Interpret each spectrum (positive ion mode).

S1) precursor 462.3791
mz=81.070 int=4 = C6H9+
mz=89.060 int=4
mz=95.086 int=4 = C7H11+
mz=109.101 int=8 = C8H13+
mz=111.117 int=5 = C8H15+
mz=121.102 int=3
mz=127.112 int=4
mz=129.128 int=3
mz=145.123 int=4 = C8H17O2+
mz=163.112 int=3
mz=182.155 int=2
mz=183.138 int=13 = C11H19O2+
mz=199.133 int=100 = C11H19O3+
mz=253.180 int=2
mz=283.228 int=2
mz=301.240 int=5
mz=317.235 int=4
mz=327.253 int=18
Interpretation: Best ion formula, uncertain: C25H52NO6+. Estimated probability 0.59. RT 695 s.

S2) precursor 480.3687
mz=81.070 int=20 = C6H9+
mz=82.065 int=72 = C5H8N+
mz=83.049 int=42 = C5H7O+
mz=83.086 int=20 = C6H11+
mz=89.060 int=51
mz=95.086 int=18 = C7H11+
mz=98.060 int=36 = C5H8NO+
mz=99.044 int=18 = C5H7O2+
mz=100.076 int=59 = C5H10NO+
mz=133.086 int=29
mz=138.092 int=27 = C8H12NO+
mz=139.123 int=100
mz=154.123 int=62 = C9H16NO+
mz=181.123 int=25 = C11H17O2+
mz=195.123 int=68 = C8H19O5+
mz=198.150 int=19 = C11H20NO2+
mz=216.160 int=26 = C11H22NO3+
mz=299.063 int=19
Interpretation: Best ion formula, uncertain: C28H50NO5+. This ion alone may not settle the call. Estimated probability 0.63. RT 695 s.

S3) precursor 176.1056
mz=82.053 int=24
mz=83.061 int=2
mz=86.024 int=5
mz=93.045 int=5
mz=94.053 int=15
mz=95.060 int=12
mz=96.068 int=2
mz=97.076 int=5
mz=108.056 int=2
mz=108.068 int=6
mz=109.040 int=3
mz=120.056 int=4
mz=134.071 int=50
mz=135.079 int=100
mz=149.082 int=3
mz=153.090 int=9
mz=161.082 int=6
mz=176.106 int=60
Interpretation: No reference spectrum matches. Formula: undetermined. By mass alone: 161.082 C8H9N4+, 134.071 C7H8N3+. RT 696 s.

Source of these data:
Source given for the study: environmental samples
Instrument: Q Exactive
Preparation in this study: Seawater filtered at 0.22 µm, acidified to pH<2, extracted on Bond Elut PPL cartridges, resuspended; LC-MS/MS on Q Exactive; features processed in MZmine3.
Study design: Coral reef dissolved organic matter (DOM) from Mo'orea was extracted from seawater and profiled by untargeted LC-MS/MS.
Material: seawater DOM (PPL extract)
Setting: coral reef, Mo'orea
Method: Q Exactive LC-MS/MS, PPL extract
Study: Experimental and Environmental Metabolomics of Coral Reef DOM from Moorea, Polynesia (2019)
